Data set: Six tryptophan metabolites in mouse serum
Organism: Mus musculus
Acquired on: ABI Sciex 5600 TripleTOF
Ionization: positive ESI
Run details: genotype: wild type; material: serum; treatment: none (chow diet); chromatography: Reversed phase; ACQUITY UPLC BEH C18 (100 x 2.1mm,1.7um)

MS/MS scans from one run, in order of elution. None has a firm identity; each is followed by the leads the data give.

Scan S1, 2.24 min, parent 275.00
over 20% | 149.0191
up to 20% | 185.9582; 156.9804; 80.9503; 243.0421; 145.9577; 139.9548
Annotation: Likely inorganic or metal-containing ion. This scan alone may not settle the call. (p = 0.78)

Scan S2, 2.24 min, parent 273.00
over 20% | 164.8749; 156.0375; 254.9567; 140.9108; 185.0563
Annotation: Likely inorganic or metal-containing ion. This scan alone may not settle the call. (p = 0.78)

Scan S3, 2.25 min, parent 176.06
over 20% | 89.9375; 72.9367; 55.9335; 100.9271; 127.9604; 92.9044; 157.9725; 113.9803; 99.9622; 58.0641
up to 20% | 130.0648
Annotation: Likely inorganic or metal-containing ion. This scan alone may not settle the call. (p = 0.78)

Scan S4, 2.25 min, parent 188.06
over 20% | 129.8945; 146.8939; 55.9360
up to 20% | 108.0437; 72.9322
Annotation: Likely inorganic or metal-containing ion. (p = 0.80)

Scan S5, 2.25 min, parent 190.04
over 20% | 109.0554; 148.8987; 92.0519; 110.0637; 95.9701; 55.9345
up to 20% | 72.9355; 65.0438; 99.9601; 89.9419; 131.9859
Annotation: Likely inorganic or metal-containing ion. This scan alone may not settle the call. (p = 0.78)

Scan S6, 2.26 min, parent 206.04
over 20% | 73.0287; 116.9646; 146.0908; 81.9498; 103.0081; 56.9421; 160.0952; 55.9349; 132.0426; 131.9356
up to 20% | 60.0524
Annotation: Likely inorganic or metal-containing ion. This scan alone may not settle the call. (p = 0.78)

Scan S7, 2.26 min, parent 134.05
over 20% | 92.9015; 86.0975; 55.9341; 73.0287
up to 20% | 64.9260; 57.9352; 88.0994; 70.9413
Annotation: Likely inorganic or metal-containing ion. This scan alone may not settle the call. (p = 0.78)

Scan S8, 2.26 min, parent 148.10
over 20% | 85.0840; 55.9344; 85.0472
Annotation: Likely inorganic or metal-containing ion. This scan alone may not settle the call. (p = 0.78)
